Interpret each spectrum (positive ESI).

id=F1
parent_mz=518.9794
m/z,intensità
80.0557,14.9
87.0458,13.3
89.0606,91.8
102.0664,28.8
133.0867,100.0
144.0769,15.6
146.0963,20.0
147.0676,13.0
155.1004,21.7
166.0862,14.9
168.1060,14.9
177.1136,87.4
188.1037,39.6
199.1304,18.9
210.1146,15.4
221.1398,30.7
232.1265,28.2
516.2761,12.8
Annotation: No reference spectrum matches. No formula scored well. Small ions: 146.0963 C10H12N+. It comes off at 228 s.

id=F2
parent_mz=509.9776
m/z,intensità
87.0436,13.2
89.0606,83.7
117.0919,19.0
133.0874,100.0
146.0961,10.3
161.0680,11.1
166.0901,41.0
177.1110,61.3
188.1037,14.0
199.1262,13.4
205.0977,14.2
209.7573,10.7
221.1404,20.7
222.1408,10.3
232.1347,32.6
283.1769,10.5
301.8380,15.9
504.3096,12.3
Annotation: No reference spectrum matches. No formula scored well. Small ions: 146.0961 C10H12N+, 87.0436 C4H7O2+. It comes off at 226 s.

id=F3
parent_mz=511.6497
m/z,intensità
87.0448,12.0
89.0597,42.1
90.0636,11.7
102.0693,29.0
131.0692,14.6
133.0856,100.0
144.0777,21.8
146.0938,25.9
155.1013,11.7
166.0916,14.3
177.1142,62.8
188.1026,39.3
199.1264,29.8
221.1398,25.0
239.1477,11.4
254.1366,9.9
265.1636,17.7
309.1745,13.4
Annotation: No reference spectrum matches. No formula scored well. Small ions: 89.0597 C4H9O2+, 87.0448 C4H7O2+. Commonly read as 89.0597 (polyethylene glycol unit), though other structures fit. It comes off at 228 s.

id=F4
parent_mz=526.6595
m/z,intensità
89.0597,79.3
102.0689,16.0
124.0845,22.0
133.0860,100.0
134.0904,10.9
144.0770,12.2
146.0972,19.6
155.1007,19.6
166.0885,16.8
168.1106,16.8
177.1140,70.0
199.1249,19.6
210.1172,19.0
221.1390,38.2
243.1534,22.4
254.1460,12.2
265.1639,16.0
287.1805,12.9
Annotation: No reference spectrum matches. No formula scored well. Small ions: 89.0597 C4H9O2+. Commonly read as 89.0597 (polyethylene glycol unit), though other structures fit. It comes off at 229 s.

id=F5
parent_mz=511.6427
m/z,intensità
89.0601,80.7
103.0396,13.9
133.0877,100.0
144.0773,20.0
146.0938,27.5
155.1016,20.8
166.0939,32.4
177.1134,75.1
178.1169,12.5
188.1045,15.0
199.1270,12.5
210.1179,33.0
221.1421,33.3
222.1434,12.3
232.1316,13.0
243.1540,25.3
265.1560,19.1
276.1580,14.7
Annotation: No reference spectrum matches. No formula scored well. Small ions: 103.0396 C4H7O3+, 89.0601 C4H9O2+. Commonly read as 89.0601 (polyethylene glycol unit), though other structures fit. It comes off at 227 s.

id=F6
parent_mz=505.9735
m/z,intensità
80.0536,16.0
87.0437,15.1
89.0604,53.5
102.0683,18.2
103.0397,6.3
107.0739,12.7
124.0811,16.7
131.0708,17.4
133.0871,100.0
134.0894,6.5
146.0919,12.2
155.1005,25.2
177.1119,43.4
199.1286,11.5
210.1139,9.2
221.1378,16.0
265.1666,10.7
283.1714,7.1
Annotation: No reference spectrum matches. No formula scored well. Small ions: 146.0919 C5H12N3O2+, 131.0708 C6H11O3+, 103.0397 C4H7O3+, 89.0604 C4H9O2+, 87.0437 C4H7O2+. Commonly read as 89.0604 (polyethylene glycol unit), though other structures fit. It comes off at 227 s.

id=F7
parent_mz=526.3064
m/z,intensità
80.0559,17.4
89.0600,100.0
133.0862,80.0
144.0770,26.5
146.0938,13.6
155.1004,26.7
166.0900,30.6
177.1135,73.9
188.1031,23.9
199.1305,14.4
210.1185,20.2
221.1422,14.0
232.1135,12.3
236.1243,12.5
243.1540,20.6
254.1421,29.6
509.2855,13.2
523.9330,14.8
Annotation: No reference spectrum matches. No formula scored well. Small ions: 89.0600 C4H9O2+. Commonly read as 89.0600 (polyethylene glycol unit), though other structures fit. It comes off at 228 s.

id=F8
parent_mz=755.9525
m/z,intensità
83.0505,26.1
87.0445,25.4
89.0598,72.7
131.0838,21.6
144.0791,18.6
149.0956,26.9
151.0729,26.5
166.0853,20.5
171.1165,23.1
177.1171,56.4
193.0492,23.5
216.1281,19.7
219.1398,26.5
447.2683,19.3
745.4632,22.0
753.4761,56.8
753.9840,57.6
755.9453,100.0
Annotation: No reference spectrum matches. No formula scored well. Small ions: 171.1165 C13H15+, 89.0598 C4H9O2+, 87.0445 C4H7O2+. Commonly read as 89.0598 (polyethylene glycol unit), though other structures fit. It comes off at 226 s.

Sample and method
Sample origin: Homo sapiens
Acquired on: maXis impact HD
Method: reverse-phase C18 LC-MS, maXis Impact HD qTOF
Material: stool (fecal swab)
Extract: 90% ethanol-water
Project: American Gut Phase 1 - Metabolomics
MassIVE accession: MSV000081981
